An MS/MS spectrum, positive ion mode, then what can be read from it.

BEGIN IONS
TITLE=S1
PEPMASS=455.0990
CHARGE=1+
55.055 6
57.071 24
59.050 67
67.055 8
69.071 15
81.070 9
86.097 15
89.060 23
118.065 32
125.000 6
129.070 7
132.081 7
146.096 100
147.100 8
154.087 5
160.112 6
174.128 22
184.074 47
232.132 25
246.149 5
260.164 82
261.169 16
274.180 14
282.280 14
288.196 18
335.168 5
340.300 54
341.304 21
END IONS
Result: Small ions: 132.081 C9H10N+, 129.070 C10H9+, 118.065 C8H8N+, 89.060 C4H9O2+, 86.097 C5H12N+, 81.070 C6H9+, 69.071 C5H9+, 67.055 C5H7+, 59.050 C3H7O+, 57.071 C4H9+, 55.055 C4H7+. Commonly read as 89.060 (polyethylene glycol unit), though other structures fit. RT 7.5 min.

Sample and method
Source: Papio
MS platform: Q Exactive
Preparation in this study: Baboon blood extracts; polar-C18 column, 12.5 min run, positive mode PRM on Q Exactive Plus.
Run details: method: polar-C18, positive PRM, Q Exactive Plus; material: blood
Title: Massive UTEP BB Pos PRM 04192019
